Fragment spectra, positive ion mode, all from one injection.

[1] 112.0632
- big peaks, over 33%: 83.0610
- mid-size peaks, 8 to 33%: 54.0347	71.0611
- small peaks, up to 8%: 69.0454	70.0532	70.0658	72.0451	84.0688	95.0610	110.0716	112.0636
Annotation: Small ions: 83.0610 C4H7N2+, 71.0611 C3H7N2+, 54.0347 C3H4N+. No confident formula. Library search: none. Retention time: 12.0 min.

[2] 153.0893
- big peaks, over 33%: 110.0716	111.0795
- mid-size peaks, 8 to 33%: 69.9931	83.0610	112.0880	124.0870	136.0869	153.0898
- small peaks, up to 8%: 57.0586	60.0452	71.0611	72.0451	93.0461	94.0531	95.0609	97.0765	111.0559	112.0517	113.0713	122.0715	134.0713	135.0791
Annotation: Losses from the precursor: C2H2O to 111.0795. Small ions: 113.0713 C5H9N2O+, 111.0559 C5H7N2O+, 97.0765 C5H9N2+, 95.0609 C5H7N2+, 83.0610 C4H7N2+, 60.0452 C2H6NO+. No confident formula. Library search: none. Retention time: 12.0 min.

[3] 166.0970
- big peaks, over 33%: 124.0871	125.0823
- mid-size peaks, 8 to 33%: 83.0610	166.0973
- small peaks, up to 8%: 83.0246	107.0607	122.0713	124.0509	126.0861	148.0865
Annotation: Ion C8H12N3O+, likely [M+H]+ of C8H11N3O; structure open. Retention time: 12.0 min.

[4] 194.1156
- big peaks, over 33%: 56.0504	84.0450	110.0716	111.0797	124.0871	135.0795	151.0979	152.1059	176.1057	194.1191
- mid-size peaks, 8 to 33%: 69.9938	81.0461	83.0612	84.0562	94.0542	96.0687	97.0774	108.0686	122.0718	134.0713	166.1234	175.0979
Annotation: Tentative composition C11H16NO2+. This scan alone may not settle the call. Retention time: 12.0 min.

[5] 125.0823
- big peaks, over 33%: 82.0532	83.0611 [C4H7N2+ (CH2N2 lost)]
- mid-size peaks, 8 to 33%: 83.0569	123.0808	125.0838
- small peaks, up to 8%: 84.0458	85.0408
Annotation: Ion C5H9N4+, likely [M+H]+ of C5H8N4; structure open. (p = 0.71). Retention time: 12.0 min.

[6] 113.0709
- big peaks, over 33%: 83.0610 [C4H7N2+ (CH2O lost)]
- mid-size peaks, 8 to 33%: 54.0347 [C3H4N+ (C2H5NO lost)]	71.0611 [C3H7N2+ (C2H2O lost)]
- small peaks, up to 8%: 70.0533	71.0373	84.0649	84.0695	95.0618	111.0557	113.0716 [precursor]
Annotation: Ion C5H9N2O+, likely [M+H]+ of C5H8N2O; structure open. (p = 0.88). Retention time: 12.1 min.

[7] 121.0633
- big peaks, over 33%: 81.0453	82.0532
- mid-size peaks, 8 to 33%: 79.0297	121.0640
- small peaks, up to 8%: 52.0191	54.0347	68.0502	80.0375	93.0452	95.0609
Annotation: Small ions: 81.0453 C4H5N2+, 54.0347 C3H4N+. No confident formula. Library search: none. Retention time: 12.1 min.

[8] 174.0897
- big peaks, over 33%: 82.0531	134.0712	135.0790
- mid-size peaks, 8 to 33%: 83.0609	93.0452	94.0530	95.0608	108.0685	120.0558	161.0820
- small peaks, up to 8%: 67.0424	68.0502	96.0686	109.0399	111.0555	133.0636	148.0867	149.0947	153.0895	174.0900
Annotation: Small ions: 95.0608 C5H7N2+, 83.0609 C4H7N2+. No confident formula. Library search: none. Retention time: 12.1 min.

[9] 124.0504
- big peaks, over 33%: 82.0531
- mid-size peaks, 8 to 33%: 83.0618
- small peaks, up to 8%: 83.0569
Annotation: Ion C5H6N3O+, likely [M+H]+ of C5H5N3O; structure open. (p = 0.75). Retention time: 12.1 min.
Chance of each structure for C5H5N3O [M+H]+: Pyrazinamide, NC(=O)c1cnccn1: 16%; 5-(isocyanatomethyl)-1H-imidazole, O=C=NCc1cnc[nH]1: 3%; something else: 81%

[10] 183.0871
- big peaks, over 33%: 83.0246 [C3H3N2O+ (C4H8N2O lost)]	99.0558 [C4H7N2O+ (C3H4N2O lost)]	101.0350 [C3H5N2O2+ (C4H6N2 lost)]
- mid-size peaks, 8 to 33%: 55.0429	58.0300 [C2H4NO+ (C5H7N3O lost)]	95.0619 [C5H7N2+ (C2H4N2O2 lost)]	98.0728	100.0601	113.0825 [C4H9N4+ (C3H2O2 lost)]	137.0822 [C6H9N4+ (CH2O2 lost)]	138.0872	140.0833 [C6H10N3O+ (HNCO lost)]	141.0786 [C5H9N4O+ (C2H2O lost)]	165.0770 [C7H9N4O+ (H2O lost)]	183.0899 [precursor]
- small peaks, up to 8%: 71.0617 [C3H7N2+ (C4H4N2O2 lost)]	96.0574	98.0488	100.0405	105.0348	123.0814	181.1108
Annotation: Ion C7H11N4O2+, likely [M+H]+ of C7H10N4O2; structure open. (p = 0.80). Retention time: 12.1 min.

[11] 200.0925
- big peaks, over 33%: 161.0821 [C8H9N4+ (C2HN lost)]
- mid-size peaks, 8 to 33%: 120.0558 [C6H6N3+ (C4H4N2 lost)]	179.0927
- small peaks, up to 8%: 93.0452	118.0402	121.0636
Annotation: Tentative composition C10H10N5+. The call may need more than this one scan. (p = 0.78). Retention time: 12.1 min.

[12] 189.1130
- big peaks, over 33%: 149.0822 [C7H9N4+ (C3H4 lost)]	189.1135 [precursor]
- mid-size peaks, 8 to 33%: 67.0305 [C3H3N2+ (C7H10N2 lost)]	80.0501 [C5H6N+ (C5H7N3 lost)]	107.0608 [C6H7N2+ (C4H6N2 lost)]	147.0683 [C7H7N4+ (C3H6 lost)]	148.0758	148.0888 [C8H10N3+ (C2H3N lost)]
- small peaks, up to 8%: 66.0353	81.0454 [C4H5N2+ (C6H8N2 lost)]	108.0563 [C5H6N3+ (C5H7N lost)]	108.0697	109.0412	120.0572 [C6H6N3+ (C4H7N lost)]	121.0642	124.0887 [C6H10N3+ (C4H3N lost)]	132.0575 [C7H6N3+ (C3H7N lost)]	147.0808	149.0234	150.0665	175.0999	187.1005
Annotation: Ion C10H13N4+, likely [M+H]+ of C10H12N4; structure open. This scan alone may not settle the call. (p = 0.71). Retention time: 12.1 min.

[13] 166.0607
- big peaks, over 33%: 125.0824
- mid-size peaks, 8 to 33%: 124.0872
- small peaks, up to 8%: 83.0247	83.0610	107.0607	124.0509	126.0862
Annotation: Tentative composition C7H8N3O2+. This ion alone may not settle the call. Some main peaks are unassigned, so the spectrum may be mixed. Retention time: 12.1 min.

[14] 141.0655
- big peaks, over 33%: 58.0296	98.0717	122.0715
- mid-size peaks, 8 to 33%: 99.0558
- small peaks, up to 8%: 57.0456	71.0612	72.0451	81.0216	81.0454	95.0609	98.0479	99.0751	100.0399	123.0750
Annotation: Ion C6H9N2O2+, likely [M+H]+ of C6H8N2O2; structure open. Some main peaks are unassigned, so the spectrum may be mixed. Retention time: 12.1 min.

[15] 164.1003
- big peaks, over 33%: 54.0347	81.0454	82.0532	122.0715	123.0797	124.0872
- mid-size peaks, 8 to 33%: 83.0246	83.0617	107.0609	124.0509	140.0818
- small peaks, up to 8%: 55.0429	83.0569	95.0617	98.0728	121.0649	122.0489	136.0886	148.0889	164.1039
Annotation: No confident formula. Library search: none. Retention time: 12.1 min.

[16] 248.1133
- big peaks, over 33%: 137.0822 [C6H9N4+ (C5H5NO2 lost)]	161.0822 [C8H9N4+ (C3H5NO2 lost)]	179.0926 [C8H11N4O+ (C3H3NO lost)]
- mid-size peaks, 8 to 33%: 95.0619 [C5H7N2+ (C6H7N3O2 lost)]	120.0561 [C6H6N3+ (C5H8N2O2 lost)]	162.0863	165.0770 [C7H9N4O+ (C4H5NO lost)]	202.1119	207.0875 [C9H11N4O2+ (C2H3N lost)]	220.1194 [C10H14N5O+ (CO lost)]
- small peaks, up to 8%: 68.0507 [C4H6N+ (C7H8N4O2 lost)]	82.0538	108.0569 [C5H6N3+ (C6H8N2O2 lost)]	138.0870	180.0985	205.1217	221.1261
Annotation: Tentative composition C11H14N5O2+. (p = 0.61). Retention time: 12.1 min.

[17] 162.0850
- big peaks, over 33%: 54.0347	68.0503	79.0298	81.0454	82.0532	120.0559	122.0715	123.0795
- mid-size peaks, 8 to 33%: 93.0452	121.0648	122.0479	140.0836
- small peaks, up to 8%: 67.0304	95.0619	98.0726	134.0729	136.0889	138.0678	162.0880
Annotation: Tentative composition C8H9N4+. The selected precursor is its M+1 isotope peak. (p = 0.63). Retention time: 12.1 min.

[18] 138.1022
- big peaks, over 33%: 58.0296	69.0454 [C3H5N2+ (C4H7N lost)]	98.0479	98.0717 [C4H8N3+ (C3H4 lost)]	99.0558	122.0729 [C6H8N3+ (CH4 lost)]
- mid-size peaks, 8 to 33%: 54.0347 [C3H4N+ (C4H8N2 lost)]	55.0304 [C2H3N2+ (C5H9N lost)]	55.0430	56.0504 [C3H6N+ (C4H6N2 lost)]	68.0502 [C4H6N+ (C3H6N2 lost)]	81.0216	95.0610 [C5H7N2+ (C2H5N lost)]	96.0572 [C4H6N3+ (C3H6 lost)]	97.0402	136.0875	138.1025 [precursor]
- small peaks, up to 8%: 57.0222	57.0461 [C2H5N2+ (C5H7N lost)]	81.0461 [C4H5N2+ (C3H7N lost)]	93.0461 [C5H5N2+ (C2H7N lost)]	120.0572
Annotation: Ion C7H12N3+, likely [M+H]+ of C7H11N3; structure open. (p = 0.86). Retention time: 12.1 min.

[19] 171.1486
- big peaks, over 33%: 72.0451 [C3H6NO+ (C6H13N lost)]	89.0715 [C3H9N2O+ (C6H10 lost)]	132.0557	171.1493 [precursor]
- mid-size peaks, 8 to 33%: 74.0482	83.0868 [C6H11+ (C3H8N2O lost)]	91.0305	105.0462	136.0888	137.0953	153.0923
- small peaks, up to 8%: 55.0555 [C4H7+ (C5H12N2O lost)]	69.0712 [C5H9+ (C4H10N2O lost)]	73.0407 [C2H5N2O+ (C7H14 lost)]	80.0507 [C5H6N+ (C4H13NO lost)]	85.0409 [C3H5N2O+ (C6H14 lost)]	97.0405	125.0978 [C8H13O+ (CH6N2 lost)]	130.0414	133.0646	146.0725	150.0671
Annotation: Ion C9H19N2O+, likely [M+H]+ of C9H18N2O; structure open. (p = 0.79). Retention time: 12.1 min.

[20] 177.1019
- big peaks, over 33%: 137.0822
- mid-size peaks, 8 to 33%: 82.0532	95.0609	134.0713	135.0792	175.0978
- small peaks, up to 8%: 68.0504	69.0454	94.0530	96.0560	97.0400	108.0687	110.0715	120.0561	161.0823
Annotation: Tentative composition C10H13N2O+. Retention time: 12.2 min.

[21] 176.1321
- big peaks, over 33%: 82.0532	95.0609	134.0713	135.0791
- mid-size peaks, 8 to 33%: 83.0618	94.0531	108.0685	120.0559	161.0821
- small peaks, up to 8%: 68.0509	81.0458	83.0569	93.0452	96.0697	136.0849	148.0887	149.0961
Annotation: No confident formula. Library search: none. Retention time: 12.2 min.

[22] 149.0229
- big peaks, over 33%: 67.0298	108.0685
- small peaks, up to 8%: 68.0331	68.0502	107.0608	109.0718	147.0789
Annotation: Tentative composition C8H5O3+. Some main peaks are unassigned, so the spectrum may be mixed. Retention time: 12.2 min.

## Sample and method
Source given for the study: Law enforcement seizures, Powder
Extract: methanol
Material: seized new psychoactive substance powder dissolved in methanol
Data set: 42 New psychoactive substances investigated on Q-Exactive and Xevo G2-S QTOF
